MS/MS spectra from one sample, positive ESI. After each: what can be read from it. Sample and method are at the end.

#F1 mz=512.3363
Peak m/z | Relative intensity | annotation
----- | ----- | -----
104.106 | 0.33 | 
107.085 | 0.18 | C8H11+
135.117 | 0.26 | C10H15+
136.038 | 0.32 | 
149.132 | 0.44 | C11H17+
154.048 | 0.27 | 
161.131 | 0.14 | C12H17+
163.112 | 0.14 | C11H15O+
173.133 | 0.15 | 
177.128 | 0.38 | 
184.072 | 1.00 | C5H15NO4P+
191.143 | 0.28 | C13H19O+
205.160 | 0.17 | 
227.182 | 0.17 | 
236.095 | 0.31 | 
250.108 | 0.18 | 
262.114 | 0.21 | 
264.125 | 0.16 | 
318.168 | 0.18 | C11H29NO7P+
341.285 | 0.47 | 
494.327 | 0.51 | 
512.333 | 0.38 | C24H51NO8P+ (precursor)
Interpretation: Best ion formula, uncertain: C24H51NO8P+. A better scan would help confirm this. RT = 382 s

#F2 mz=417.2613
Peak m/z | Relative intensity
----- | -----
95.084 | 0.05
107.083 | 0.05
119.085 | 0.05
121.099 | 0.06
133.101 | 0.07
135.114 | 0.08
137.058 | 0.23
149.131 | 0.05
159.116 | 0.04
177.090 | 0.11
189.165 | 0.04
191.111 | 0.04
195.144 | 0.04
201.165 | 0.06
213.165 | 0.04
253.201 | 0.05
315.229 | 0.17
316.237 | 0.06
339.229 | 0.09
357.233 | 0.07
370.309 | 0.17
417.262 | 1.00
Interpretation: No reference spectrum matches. No formula scored well. By mass alone: 159.116 C12H15+, 133.101 C10H13+, 119.085 C9H11+, 95.084 C7H11+. RT = 382 s

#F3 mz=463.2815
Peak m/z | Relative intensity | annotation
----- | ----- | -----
95.085 | 0.07 | C7H11+
97.100 | 0.03 | 
98.984 | 0.14 | H4O4P+
105.067 | 0.05 | 
107.083 | 0.04 | 
109.101 | 0.08 | C8H13+
121.102 | 0.06 | 
123.116 | 0.05 | C9H15+
127.013 | 0.11 | 
133.101 | 0.06 | C10H13+
135.116 | 0.04 | C10H15+
151.073 | 0.07 | 
155.010 | 0.11 | C3H8O5P+
161.137 | 0.03 | 
165.093 | 0.04 | 
183.041 | 0.06 | C5H12O5P+
189.163 | 0.04 | 
191.107 | 0.05 | C12H15O2+
201.054 | 0.05 | C12H9O3+
263.235 | 0.07 | C18H31O+
337.273 | 1.00 | C21H37O3+
338.277 | 0.18 | 
Interpretation: [M+H]+ of C23H43O7P; a weak lead is CCCCCC=CCC=CCCCCCCCC(=O)OCC(O)COP(=O)(O)OCC or something close to it. RT = 384 s.
Structure candidates for C23H43O7P [M+H]+, most likely first: CCCCCC=CCC=CCCCCCCCC(=O)OCC(O)COP(=O)(O)OCC 0.23; CCCCCC=CCC=CCCCCCCCC(=O)OC(CO)COP(=O)(O)OCC (in silico) 0.05; not listed 0.72

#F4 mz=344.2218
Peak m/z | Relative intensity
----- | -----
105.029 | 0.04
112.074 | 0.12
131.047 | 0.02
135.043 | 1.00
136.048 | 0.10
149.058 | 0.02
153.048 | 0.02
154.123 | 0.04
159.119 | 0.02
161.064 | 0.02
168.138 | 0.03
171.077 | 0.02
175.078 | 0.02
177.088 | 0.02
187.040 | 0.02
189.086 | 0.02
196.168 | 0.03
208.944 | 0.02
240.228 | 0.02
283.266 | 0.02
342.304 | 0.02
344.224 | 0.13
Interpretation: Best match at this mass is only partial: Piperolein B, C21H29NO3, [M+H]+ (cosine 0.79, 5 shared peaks). No formula scored well. RT = 386 s

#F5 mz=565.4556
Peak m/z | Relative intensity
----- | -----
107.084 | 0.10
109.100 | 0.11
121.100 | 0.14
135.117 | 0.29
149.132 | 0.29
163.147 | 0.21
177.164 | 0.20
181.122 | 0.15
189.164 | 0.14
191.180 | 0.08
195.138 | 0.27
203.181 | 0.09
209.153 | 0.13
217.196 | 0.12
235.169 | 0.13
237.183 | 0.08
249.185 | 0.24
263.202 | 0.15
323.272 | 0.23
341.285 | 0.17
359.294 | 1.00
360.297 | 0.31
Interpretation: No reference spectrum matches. No formula scored well. By mass alone: 163.147 C12H19+, 149.132 C11H17+, 135.117 C10H15+, 121.100 C9H13+, 109.100 C8H13+. RT = 400 s

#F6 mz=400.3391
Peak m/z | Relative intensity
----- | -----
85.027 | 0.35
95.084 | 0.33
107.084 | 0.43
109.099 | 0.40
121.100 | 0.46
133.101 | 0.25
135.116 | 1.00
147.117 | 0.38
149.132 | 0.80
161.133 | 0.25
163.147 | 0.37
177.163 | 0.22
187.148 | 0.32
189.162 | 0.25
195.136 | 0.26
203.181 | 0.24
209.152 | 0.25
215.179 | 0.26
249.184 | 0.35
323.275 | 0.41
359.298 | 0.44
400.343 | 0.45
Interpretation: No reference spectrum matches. No formula scored well. By mass alone: 163.147 C12H19+, 149.132 C11H17+, 147.117 C11H15+, 135.116 C10H15+, 133.101 C10H13+, 121.100 C9H13+. RT = 401 s

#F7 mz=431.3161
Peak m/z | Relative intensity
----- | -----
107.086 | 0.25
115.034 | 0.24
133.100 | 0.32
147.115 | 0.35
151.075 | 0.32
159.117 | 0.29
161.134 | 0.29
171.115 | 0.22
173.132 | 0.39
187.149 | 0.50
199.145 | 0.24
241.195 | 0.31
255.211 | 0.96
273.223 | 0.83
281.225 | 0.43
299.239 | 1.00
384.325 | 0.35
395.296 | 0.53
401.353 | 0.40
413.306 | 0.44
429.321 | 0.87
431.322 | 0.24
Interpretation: Composition C27H43O4+; not identified further. A better scan would help confirm this. RT = 403 s

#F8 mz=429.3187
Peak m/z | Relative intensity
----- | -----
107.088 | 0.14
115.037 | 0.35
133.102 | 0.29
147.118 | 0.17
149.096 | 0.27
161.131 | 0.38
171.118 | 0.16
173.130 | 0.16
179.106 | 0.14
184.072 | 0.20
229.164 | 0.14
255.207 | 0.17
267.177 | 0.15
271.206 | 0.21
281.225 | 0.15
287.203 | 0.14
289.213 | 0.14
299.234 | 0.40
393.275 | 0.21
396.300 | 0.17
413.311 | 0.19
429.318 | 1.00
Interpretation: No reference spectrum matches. No formula scored well. By mass alone: 161.131 C12H17+, 149.096 C10H13O+. RT = 405 s

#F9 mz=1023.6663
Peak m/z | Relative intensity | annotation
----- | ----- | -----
104.106 | 0.04 | C5H14NO+
133.082 | 0.04 | 
155.071 | 0.07 | 
180.101 | 0.04 | C10H14NO2+
184.070 | 0.05 | 
192.066 | 0.04 | 
221.079 | 0.04 | 
305.983 | 0.05 | 
323.270 | 0.14 | C24H35+
341.286 | 0.23 | 
342.285 | 0.06 | 
371.161 | 0.04 | C25H23O3+
494.327 | 1.00 | C34H42N2O+•
495.281 | 0.04 | 
495.332 | 0.41 | 
496.333 | 0.06 | 
512.339 | 0.72 | C24H50NO10+
513.339 | 0.21 | C28H49O8+
514.339 | 0.12 | C30H46N2O5+•
568.285 | 0.04 | 
586.316 | 0.04 | 
589.295 | 0.05 | C39H41O5+
Interpretation: Best ion formula, uncertain: C62H91N2O10+. RT = 405 s

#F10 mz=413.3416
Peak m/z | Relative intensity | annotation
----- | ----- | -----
105.072 | 0.03 | 
107.083 | 0.03 | 
108.058 | 0.03 | 
112.076 | 0.03 | 
123.081 | 0.06 | C8H11O+
135.079 | 0.05 | C9H11O+
151.075 | 1.00 | C9H11O2+
152.079 | 0.09 | 
153.081 | 0.05 | 
159.085 | 0.03 | 
163.113 | 0.04 | 
165.090 | 0.04 | 
176.082 | 0.04 | 
177.091 | 0.17 | 
178.092 | 0.03 | 
191.107 | 0.33 | 
192.108 | 0.10 | 
203.108 | 0.04 | 
205.120 | 0.11 | 
206.125 | 0.04 | 
271.202 | 0.03 | 
353.197 | 0.05 | 
Interpretation: Best ion formula, uncertain: C28H45O2+. The call may need more than this one scan. RT = 408 s.
Structure candidates for C28H44O2 [M+H]+, most likely first: CC(C)=CCCC(C)CCCC(C)=CCCC1(C)CCc2cc(O)c(C)c(C)c2O1 0.19; CC(=CCCC1(C)CCc2c(C)c(O)cc(C)c2O1)CCC=C(C)CCCC(C)C 0.11; not listed 0.70

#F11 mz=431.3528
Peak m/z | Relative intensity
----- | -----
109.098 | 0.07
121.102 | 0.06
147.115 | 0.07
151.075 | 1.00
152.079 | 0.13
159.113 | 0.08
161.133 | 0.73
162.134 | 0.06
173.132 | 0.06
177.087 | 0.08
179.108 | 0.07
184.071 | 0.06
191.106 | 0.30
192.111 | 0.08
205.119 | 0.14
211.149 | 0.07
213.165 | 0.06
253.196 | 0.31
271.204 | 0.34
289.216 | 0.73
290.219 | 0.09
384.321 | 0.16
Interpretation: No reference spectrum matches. No formula scored well. By mass alone: 173.132 C13H17+. RT = 409 s

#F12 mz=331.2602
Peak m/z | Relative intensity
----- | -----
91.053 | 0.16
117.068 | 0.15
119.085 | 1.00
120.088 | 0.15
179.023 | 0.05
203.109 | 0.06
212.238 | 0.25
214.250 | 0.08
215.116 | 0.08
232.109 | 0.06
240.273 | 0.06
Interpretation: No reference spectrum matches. Formula candidates: C17H35N2O4+ 0.13. By mass alone: 119.085 C9H11+, 91.053 C7H7+. RT = 410 s

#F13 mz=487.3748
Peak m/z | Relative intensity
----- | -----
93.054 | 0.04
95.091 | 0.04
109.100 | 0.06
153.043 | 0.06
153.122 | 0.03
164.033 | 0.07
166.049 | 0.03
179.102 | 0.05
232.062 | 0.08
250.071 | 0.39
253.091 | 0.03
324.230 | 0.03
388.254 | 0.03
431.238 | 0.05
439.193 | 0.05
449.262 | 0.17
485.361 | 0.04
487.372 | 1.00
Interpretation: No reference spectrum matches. No formula scored well. By mass alone: 109.100 C8H13+, 93.054 C3H9O3+. RT = 414 s

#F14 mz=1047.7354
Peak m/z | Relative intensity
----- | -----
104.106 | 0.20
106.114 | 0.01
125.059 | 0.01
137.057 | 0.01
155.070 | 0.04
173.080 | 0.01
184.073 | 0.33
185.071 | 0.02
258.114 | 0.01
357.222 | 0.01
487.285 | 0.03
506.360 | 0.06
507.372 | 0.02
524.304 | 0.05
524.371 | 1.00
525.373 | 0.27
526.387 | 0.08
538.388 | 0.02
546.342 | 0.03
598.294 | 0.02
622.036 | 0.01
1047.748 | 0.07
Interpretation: Composition C52H109N2O14P2+; not identified further. Some main peaks are unassigned, so the spectrum may be mixed. RT = 421 s

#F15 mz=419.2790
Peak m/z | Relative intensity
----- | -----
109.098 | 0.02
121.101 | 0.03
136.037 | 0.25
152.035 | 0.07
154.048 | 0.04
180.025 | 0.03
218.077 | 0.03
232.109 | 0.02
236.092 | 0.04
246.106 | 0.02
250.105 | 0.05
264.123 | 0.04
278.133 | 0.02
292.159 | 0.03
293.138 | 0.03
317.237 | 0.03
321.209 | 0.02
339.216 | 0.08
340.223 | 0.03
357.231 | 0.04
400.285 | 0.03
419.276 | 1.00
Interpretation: Best ion formula, uncertain: C25H39O5+. Another ion of the same compound would help confirm this. RT = 422 s

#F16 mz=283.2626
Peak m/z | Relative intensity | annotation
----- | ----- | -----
91.054 | 0.20 | C7H7+
93.068 | 0.66 | 
95.085 | 0.69 | C7H11+
97.064 | 0.53 | C6H9O+
97.099 | 0.23 | 
107.084 | 1.00 | 
108.088 | 0.14 | 
109.100 | 0.48 | C8H13+
111.079 | 0.31 | C7H11O+
111.116 | 0.13 | C8H15+
121.100 | 0.82 | C9H13+
123.114 | 0.14 | 
125.095 | 0.14 | C8H13O+
135.116 | 0.67 | C10H15+
136.122 | 0.13 | 
139.111 | 0.18 | C9H15O+
149.132 | 0.58 | C11H17+
153.127 | 0.13 | C10H17O+
163.149 | 0.26 | 
177.165 | 0.16 | 
191.180 | 0.12 | 
247.243 | 0.16 | 
Interpretation: C18H35O2+; most likely C18H34O2 as [M+H]+. No structure assigned. RT = 423 s

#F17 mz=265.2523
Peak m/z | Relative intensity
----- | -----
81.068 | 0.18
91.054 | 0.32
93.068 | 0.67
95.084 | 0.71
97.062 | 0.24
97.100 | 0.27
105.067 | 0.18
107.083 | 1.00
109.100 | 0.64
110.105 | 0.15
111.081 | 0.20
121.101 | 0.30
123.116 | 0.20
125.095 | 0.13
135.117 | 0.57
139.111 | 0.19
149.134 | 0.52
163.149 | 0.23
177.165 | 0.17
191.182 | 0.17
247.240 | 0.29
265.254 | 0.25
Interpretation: Best ion formula, uncertain: C18H33O+. Possibly formed in the source. RT = 424 s

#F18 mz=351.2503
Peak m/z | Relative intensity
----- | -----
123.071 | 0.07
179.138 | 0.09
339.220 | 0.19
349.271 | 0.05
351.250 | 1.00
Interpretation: Composition C19H36NaO4+; not identified further. Another ion of the same compound would help confirm this. RT = 426 s

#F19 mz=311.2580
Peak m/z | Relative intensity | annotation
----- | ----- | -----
81.069 | 0.22 | C6H9+
91.053 | 0.13 | C7H7+
93.068 | 0.36 | 
95.086 | 1.00 | C7H11+
96.087 | 0.14 | 
107.084 | 0.42 | C8H11+
109.066 | 0.05 | 
109.099 | 0.43 | 
110.103 | 0.07 | 
121.099 | 0.36 | 
123.117 | 0.05 | C9H15+
133.101 | 0.09 | C10H13+
135.116 | 0.30 | C10H15+
137.129 | 0.06 | 
149.130 | 0.14 | 
156.984 | 0.05 | 
163.149 | 0.07 | 
173.015 | 0.12 | 
174.986 | 0.06 | 
190.996 | 0.05 | 
233.226 | 0.05 | C17H29+ (loss of C2H6O3)
292.263 | 0.07 | 
Interpretation: Best ion formula, uncertain: C19H35O3+. Possibly formed in the source. RT = 426 s

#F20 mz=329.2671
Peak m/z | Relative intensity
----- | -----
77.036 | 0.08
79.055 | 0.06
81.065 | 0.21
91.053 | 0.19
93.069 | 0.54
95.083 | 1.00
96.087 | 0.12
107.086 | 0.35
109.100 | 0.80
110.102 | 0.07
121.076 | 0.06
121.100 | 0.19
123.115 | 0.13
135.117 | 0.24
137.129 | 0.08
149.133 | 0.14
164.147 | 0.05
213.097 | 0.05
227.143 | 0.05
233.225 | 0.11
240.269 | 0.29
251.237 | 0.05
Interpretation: Best ion formula, uncertain: C19H37O4+. Another ion of the same compound would help confirm this. Some main peaks are unassigned, so the spectrum may be mixed. RT = 428 s

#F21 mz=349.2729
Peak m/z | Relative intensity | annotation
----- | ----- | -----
95.084 | 0.02 | 
98.976 | 0.01 | 
109.064 | 0.05 | C7H9O+
123.078 | 0.11 | 
124.081 | 0.02 | 
135.081 | 0.04 | 
167.143 | 0.01 | 
168.146 | 0.01 | 
179.142 | 1.00 | C12H19O+
180.146 | 0.11 | 
187.074 | 0.02 | 
191.066 | 0.01 | 
192.153 | 0.01 | 
193.158 | 0.03 | 
267.089 | 0.01 | 
275.199 | 0.01 | 
283.157 | 0.01 | 
293.209 | 0.01 | 
295.192 | 0.03 | 
296.203 | 0.02 | 
331.258 | 0.02 | 
349.272 | 0.09 | C22H37O3+ (precursor)
Interpretation: [M+H]+ of C22H36O3; a weak lead is 12,15-Epoxy-13,14-dimethyleicosa-10,12,14-trienoic acid, CCCCCc1oc(C=CCCCCCCCCC(=O)O)c(C)c1C or something close to it. RT = 430 s.
Structure candidates for C22H36O3 [M+H]+, most likely first: 12,15-Epoxy-13,14-dimethyleicosa-10,12,14-trienoic acid, CCCCCc1oc(C=CCCCCCCCCC(=O)O)c(C)c1C 0.31; 10-(4-octylfuran-3-yl)dec-8-enoic acid, CCCCCCCCc1cocc1CC=CCCCCCCC(=O)O 0.04; not listed 0.65

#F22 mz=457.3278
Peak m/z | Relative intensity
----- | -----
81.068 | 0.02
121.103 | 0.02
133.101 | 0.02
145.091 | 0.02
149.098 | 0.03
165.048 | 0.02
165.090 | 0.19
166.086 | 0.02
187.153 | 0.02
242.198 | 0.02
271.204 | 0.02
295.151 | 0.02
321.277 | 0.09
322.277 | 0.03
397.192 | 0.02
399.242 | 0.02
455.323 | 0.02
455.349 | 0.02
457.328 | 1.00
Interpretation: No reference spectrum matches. No formula scored well. By mass alone: 166.086 C9H12NO2+, 133.101 C10H13+. RT = 432 s

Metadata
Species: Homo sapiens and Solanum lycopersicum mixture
Instrument: maXis
Study design: Benchmark dataset of defined mixtures of four extracts (NIST human serum, two human fecal samples, tomato seedling) at different ratios, run in triplicate. Three chromatographic conditions were run on a qTOF to test ordination methods.
Extract: 70/30 methanol/water, SPE Oasis HLB
Material: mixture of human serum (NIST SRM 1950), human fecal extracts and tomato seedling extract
Serum percent: 40
Dataset: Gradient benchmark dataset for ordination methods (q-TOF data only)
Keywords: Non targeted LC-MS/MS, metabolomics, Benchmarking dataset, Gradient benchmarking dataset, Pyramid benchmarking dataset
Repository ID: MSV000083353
